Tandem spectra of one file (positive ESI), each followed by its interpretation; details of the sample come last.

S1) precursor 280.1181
67.0544, 66.1 "C5H7+"
69.0700, 17.6 "C5H9+"
81.0699, 100.0 "C6H9+"
95.0856, 98.4 "C7H11+"
105.0700, 28.9 "C8H9+"
109.1012, 64.3 "C8H13+"
121.0648, 19.8 "C8H9O+"
123.1168, 45.4 "C9H15+"
131.0856, 17.5 "C10H11+"
133.0648, 36.7 "C9H9O+"
137.1326, 18.2
148.0393, 20.4 "C8H6NO2+"
149.0234, 20.9 "C8H5O3+"
151.0753, 22.5 "C9H11O2+"
159.0804, 18.8 "C11H11O+"
161.0597, 65.0 "C10H9O2+"
161.0960, 16.7 "C11H13O+"
176.0705, 32.5 "C10H10NO2+"
179.0703, 64.7 "C10H11O3+"
187.0756, 19.7 "C12H11O2+ (loss of C2H7NO3)"
208.0969, 46.5 "C11H14NO3+ (loss of C3H4O2)"
263.2371, 17.5
Annotation: Ion C14H18NO5+, likely [M+H]+ of C14H17NO5; structure open. tR 7.9 min.
Candidates for C14H17NO5 [M+H]+, with the chance of each: C=C1C(O)C2(C(=O)N1OC)C(=CCC)C=CC(=O)C2O: 0.43 | CCC=C1C=CC(=O)C(O)C12C(=O)N(OC)C1(C)OC21: 0.07 | none of these: 0.50

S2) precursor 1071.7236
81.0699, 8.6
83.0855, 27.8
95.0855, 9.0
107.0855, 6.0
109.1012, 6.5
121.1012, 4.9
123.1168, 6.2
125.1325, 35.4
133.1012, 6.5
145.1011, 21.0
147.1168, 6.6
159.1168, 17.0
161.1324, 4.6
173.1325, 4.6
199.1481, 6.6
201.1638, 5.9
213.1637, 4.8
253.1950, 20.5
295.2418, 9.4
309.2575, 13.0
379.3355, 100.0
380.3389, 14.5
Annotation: Low-mass fragments fit 159.1168 C12H15+, 147.1168 C11H15+, 145.1011 C11H13+, 133.1012 C10H13+, 125.1325 C9H17+, 123.1168 C9H15+, 109.1012 C8H13+, 107.0855 C8H11+, 95.0855 C7H11+, 83.0855 C6H11+, 81.0699 C6H9+. tR 8.1 min.

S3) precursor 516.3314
55.0546, 31.5 "C4H7+"
67.0543, 53.6 "C5H7+"
69.0700, 65.0 "C5H9+"
81.0699, 82.4 "C6H9+"
83.0855, 55.3 "C6H11+"
93.0699, 28.9 "C7H9+"
95.0855, 66.6 "C7H11+"
97.1012, 38.6 "C7H13+"
109.1012, 27.0 "C8H13+"
121.1012, 55.7 "C9H13+"
135.1169, 46.3 "C10H15+"
161.0597, 70.2 "C10H9O2+"
176.0706, 24.2 "C10H10NO2+"
189.0912, 45.8 "C12H13O2+"
204.1019, 30.9 "C12H14NO2+"
205.0871, 34.7
208.0968, 100.0 "C11H14NO3+"
220.0966, 25.1 "C12H14NO3+"
237.2212, 27.8 "C16H29O+"
248.0918, 57.1 "C13H14NO4+"
249.0992, 31.0 "C13H15NO4+•"
262.1075, 30.0 "C14H16NO4+"
Annotation: Best ion formula, uncertain: C30H46NO6+. tR 8.0 min.

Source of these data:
Source: Alternaria
MS platform: Q Exactive
Study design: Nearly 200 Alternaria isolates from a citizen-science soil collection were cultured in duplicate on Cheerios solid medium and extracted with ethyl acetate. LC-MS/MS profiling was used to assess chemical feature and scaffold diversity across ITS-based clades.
Material: fungal culture extract
Method: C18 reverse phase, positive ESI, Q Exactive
Extract: ethyl acetate
Time: 3 weeks
Study: Chemical and Genetic Fungal Diversity
Repository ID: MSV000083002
